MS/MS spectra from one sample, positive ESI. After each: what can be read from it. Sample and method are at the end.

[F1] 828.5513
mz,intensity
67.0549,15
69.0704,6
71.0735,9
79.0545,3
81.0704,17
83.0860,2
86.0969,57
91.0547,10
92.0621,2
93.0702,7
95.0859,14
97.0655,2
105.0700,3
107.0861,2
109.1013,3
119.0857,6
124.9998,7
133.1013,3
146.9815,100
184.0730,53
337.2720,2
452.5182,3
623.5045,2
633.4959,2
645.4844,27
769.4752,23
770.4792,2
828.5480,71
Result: Low-mass fragments fit 119.0857 C9H11+, 95.0859 C7H11+, 93.0702 C7H9+, 91.0547 C7H7+, 86.0969 C5H12N+, 81.0704 C6H9+, 69.0704 C5H9+, 67.0549 C5H7+. Retention 11.7 min.

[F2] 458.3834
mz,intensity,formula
55.0550,5,C4H7+
75.0446,20,C3H7O2+
85.0653,100,C5H9O+
382.3668,13,
458.3839,23,C26H52NO5+ (precursor)
Result: Ion formula probably C26H52NO5+. Estimated probability 0.80. Retention 11.9 min.

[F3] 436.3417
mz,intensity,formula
57.0706,11,C4H9+
71.0863,20,C5H11+
73.0292,2,
89.0603,3,
92.0222,4,
136.0841,2,
149.0231,100,C8H5O3+
167.0339,13,C8H7O4+
231.2166,2,
Result: C26H46NO4+; most likely C26H42O4 as [M+NH4]+. No structure assigned. Class: Benzene and substituted derivatives. Estimated probability 0.92. Retention 11.8 min.
Structure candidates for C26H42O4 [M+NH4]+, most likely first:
  Dinonyl phthalate, CCCCCCCCCOC(=O)c1ccccc1C(=O)OCCCCCCCCC (0.11)
  Octyl decyl phthalate, CCCCCCCCCCOC(=O)c1ccccc1C(=O)OCCCCCCCC (0.05)
  1-O-heptyl 2-O-undecyl benzene-1,2-dicarboxylate, CCCCCCCCCCCOC(=O)c1ccccc1C(=O)OCCCCCCC (0.04)
  bis(2-ethylheptyl) benzene-1,2-dicarboxylate, CCCCCC(CC)COC(=O)c1ccccc1C(=O)OCC(CC)CCCCC (0.03)
  not listed (0.77)

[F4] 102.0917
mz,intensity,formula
53.0030,19,
58.0658,17,C3H8N+ (loss of C2H4O)
59.0499,100,C3H7O+ (loss of C2H5N)
60.0452,16,C2H6NO+ (loss of C3H6)
60.0533,8,
60.0815,3,
61.0292,37,
67.9899,2,
72.0814,7,C4H10N+ (loss of CH2O)
74.0970,41,C4H12N+ (loss of CO)
84.0812,4,
84.0894,4,
102.0919,6,C5H12NO+ (precursor)
Result: Ion formula probably C5H12NO+. Estimated probability 0.90. Retention 11.8 min.

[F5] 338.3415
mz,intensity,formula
55.0549,7,C4H7+
57.0706,16,C4H9+
67.0548,6,C5H7+
69.0705,31,C5H9+
71.0862,17,C5H11+
81.0705,28,C6H9+
83.0861,36,C6H11+
85.1014,5,C6H13+
92.0230,13,
93.0702,6,C7H9+
95.0858,21,C7H11+
97.0651,6,C6H9O+
97.1015,29,C7H13+
100.0760,6,C5H10NO+
107.0857,5,C8H11+
109.1018,6,C8H13+
111.0808,4,C7H11O+
111.1169,6,C8H15+
114.0917,7,C6H12NO+
121.1014,10,C9H13+
123.0241,6,
123.1171,4,C9H15+
125.0964,5,C8H13O+
135.1166,12,C10H15+
149.1327,6,C11H17+
303.3040,7,
321.3152,14,C22H41O+ (loss of NH3)
338.3408,100,C22H44NO+ (precursor)
Result: A weak lead: FA 22:1 amide, C22H43NO, [M+H]+. Estimated probability 0.57. Retention 11.8 min.

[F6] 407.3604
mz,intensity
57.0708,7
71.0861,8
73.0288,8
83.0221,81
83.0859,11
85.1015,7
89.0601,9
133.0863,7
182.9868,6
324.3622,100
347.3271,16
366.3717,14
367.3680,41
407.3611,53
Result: Low-mass fragments fit 133.0863 C6H13O3+, 89.0601 C4H9O2+, 85.1015 C6H13+, 83.0859 C6H11+, 73.0288 C3H5O2+, 71.0861 C5H11+. Retention 11.9 min.

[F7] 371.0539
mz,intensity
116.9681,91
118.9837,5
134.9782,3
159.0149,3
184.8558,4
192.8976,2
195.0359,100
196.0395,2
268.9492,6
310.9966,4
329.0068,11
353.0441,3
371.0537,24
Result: Likely metal adduct ion. Estimated probability 0.78. Retention 11.8 min.

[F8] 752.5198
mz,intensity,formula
57.0708,4,
67.0549,11,C5H7+
69.0707,3,
71.0736,6,
71.0863,3,
79.0547,3,
81.0703,16,C6H9+
83.0862,3,
85.1018,3,
86.0970,53,C5H12N+
92.0227,3,
95.0860,12,C7H11+
109.1014,6,C8H13+
123.1170,2,
125.0003,2,
146.9815,100,C2H5NaO4P+
184.0732,23,
326.3442,3,
532.4440,2,
547.4725,11,
569.4531,22,
693.4437,18,
752.5195,83,C40H76NNaO8P+ (precursor)
Result: C40H76NNaO8P+; most likely C40H76NO8P as [M+Na]+. No structure assigned. Class: Glycerophospholipids. Estimated probability 0.88. Retention 11.7 min.

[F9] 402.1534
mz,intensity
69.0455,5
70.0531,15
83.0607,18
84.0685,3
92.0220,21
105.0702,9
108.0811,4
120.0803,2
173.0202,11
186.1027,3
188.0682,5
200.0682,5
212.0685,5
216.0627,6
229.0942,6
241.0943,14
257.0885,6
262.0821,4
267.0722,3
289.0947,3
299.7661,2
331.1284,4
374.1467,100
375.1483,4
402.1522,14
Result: Low-mass fragments fit 105.0702 C8H9+, 83.0607 C4H7N2+. Retention 11.7 min.

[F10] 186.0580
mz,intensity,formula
84.9602,5,
88.0219,2,C3H6NS+ (loss of C5H6O2)
93.0576,4,C6H7N+•
106.0654,16,C7H8N+ (loss of CH4O2S)
124.9998,2,
126.0912,1,C7H12NO+ (loss of COS)
130.1590,2,
168.0471,4,
186.0579,100,C8H12NO2S+ (precursor)
Result: Ion formula probably C8H12NO2S+. Estimated probability 0.62. Retention 11.8 min.

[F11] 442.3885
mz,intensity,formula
57.0706,7,C4H9+
58.0658,2,C3H8N+
59.0499,2,C3H7O+
60.0452,14,C2H6NO+
70.0658,10,C4H8N+
71.0860,5,C5H11+
72.0816,2,C4H10N+
73.0653,13,C4H9O+
74.0606,6,C3H8NO+
81.0704,1,C6H9+
83.0495,1,C5H7O+
83.0860,1,C6H11+
85.0653,2,C5H9O+
85.1014,4,C6H13+
92.0225,10,
100.0760,7,C5H10NO+
101.0598,2,C5H9O2+
111.0440,2,C6H7O2+
114.0914,5,C6H12NO+
119.0860,1,C9H11+
129.0552,1,C6H9O3+
282.3151,6,
296.3309,10,C20H42N+
298.3088,10,
348.3642,2,C24H46N+ (loss of C2H6O4)
366.3725,31,
367.3795,2,
442.3883,100,C26H52NO4+ (precursor)
Result: Ion formula probably C26H52NO4+. Estimated probability 0.78. Retention 11.9 min.

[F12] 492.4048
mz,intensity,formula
57.0707,54,C4H9+
59.0612,12,
65.9492,5,
69.0703,5,C5H9+
69.0819,4,
71.0862,83,C5H11+
85.1017,100,C6H13+
99.1171,11,C7H15+
100.1124,24,
101.1161,6,
141.1638,26,C10H21+
149.0230,99,C8H5O3+
175.2284,5,
307.1883,7,
363.1723,7,
432.6614,7,
447.3445,9,
450.4116,12,
460.4137,7,
475.2922,7,
Result: Ion formula probably C30H54NO4+. Class: Benzene and substituted derivatives. Estimated probability 0.82. Retention 11.7 min.

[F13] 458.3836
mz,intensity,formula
55.0550,5,C4H7+
75.0447,24,C3H7O2+
85.0653,100,C5H9O+
86.0686,2,
382.3670,12,
458.3834,25,C26H52NO5+ (precursor)
Result: Ion formula probably C26H52NO5+. Estimated probability 0.80. Retention 11.7 min.

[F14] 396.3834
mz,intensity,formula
52.9276,2,
57.0705,9,C4H9+
58.0659,3,C3H8N+
59.0610,2,
60.0452,17,C2H6NO+
67.0544,2,C5H7+
68.0310,2,
69.0705,3,C5H9+
71.0496,2,C4H7O+
71.0861,9,C5H11+
85.1014,3,C6H13+
86.0604,8,C4H8NO+
92.0230,12,
99.0808,7,C6H11O+
100.0761,21,C5H10NO+
130.1547,2,
162.8968,2,
268.8347,2,
282.1320,2,
296.3311,7,C20H42N+
298.3102,9,C19H40NO+ (loss of C6H10O)
320.9153,2,
338.3423,16,C22H44NO+ (loss of C3H6O)
354.3706,4,
355.3794,3,
396.3829,100,C25H50NO2+ (precursor)
Result: Ion formula probably C25H50NO2+. Estimated probability 0.88. Retention 11.7 min.

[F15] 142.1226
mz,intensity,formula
55.0549,3,
58.0659,37,C3H8N+ (loss of C5H8O)
60.0450,8,C2H6NO+ (loss of C6H10)
71.0609,7,
72.0448,3,
83.0859,6,C6H11+ (loss of C2H5NO)
84.0813,100,C5H10N+ (loss of C3H6O)
85.0845,3,
92.0202,7,
100.1121,2,
142.1225,75,C8H16NO+ (precursor)
Result: C8H16NO+; most likely C8H15NO as [M+H]+. No structure assigned. Estimated probability 0.72. Retention 11.9 min.

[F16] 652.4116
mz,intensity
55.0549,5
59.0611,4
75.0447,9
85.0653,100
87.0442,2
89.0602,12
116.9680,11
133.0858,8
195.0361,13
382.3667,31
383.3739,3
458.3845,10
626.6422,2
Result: Low-mass fragments fit 133.0858 C6H13O3+, 89.0602 C4H9O2+, 85.0653 C5H9O+, 75.0447 C3H7O2+. Retention 11.8 min.

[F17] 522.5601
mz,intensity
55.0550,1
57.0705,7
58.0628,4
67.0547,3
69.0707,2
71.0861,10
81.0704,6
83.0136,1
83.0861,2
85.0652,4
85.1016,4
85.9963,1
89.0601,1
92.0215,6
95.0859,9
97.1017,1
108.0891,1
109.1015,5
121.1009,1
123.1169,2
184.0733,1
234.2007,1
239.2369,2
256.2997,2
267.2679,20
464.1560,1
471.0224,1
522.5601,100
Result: Low-mass fragments fit 123.1169 C9H15+, 109.1015 C8H13+, 97.1017 C7H13+, 95.0859 C7H11+, 85.1016 C6H13+, 85.0652 C5H9O+, 83.0861 C6H11+, 81.0704 C6H9+, 71.0861 C5H11+, 67.0547 C5H7+, 57.0705 C4H9+. Retention 11.9 min.

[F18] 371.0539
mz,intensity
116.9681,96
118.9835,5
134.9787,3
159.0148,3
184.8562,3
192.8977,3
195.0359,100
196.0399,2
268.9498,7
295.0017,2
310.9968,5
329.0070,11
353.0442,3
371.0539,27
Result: Likely metal adduct ion. Estimated probability 0.78. Retention 11.9 min.

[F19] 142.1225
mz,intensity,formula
58.0659,38,C3H8N+ (loss of C5H8O)
60.0450,5,C2H6NO+ (loss of C6H10)
71.0609,5,
72.0449,7,C3H6NO+ (loss of C5H10)
83.0858,5,C6H11+ (loss of C2H5NO)
84.0813,100,C5H10N+ (loss of C3H6O)
85.0846,2,
92.0206,6,
100.1123,5,C6H14N+ (loss of C2H2O)
100.9371,3,
142.1225,59,C8H16NO+ (precursor)
Result: C8H16NO+; most likely C8H15NO as [M+H]+. No structure assigned. Estimated probability 0.72. Retention 11.7 min.

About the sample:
Sample origin: Homo sapiens
Instrument: Q-Exactive MS
Study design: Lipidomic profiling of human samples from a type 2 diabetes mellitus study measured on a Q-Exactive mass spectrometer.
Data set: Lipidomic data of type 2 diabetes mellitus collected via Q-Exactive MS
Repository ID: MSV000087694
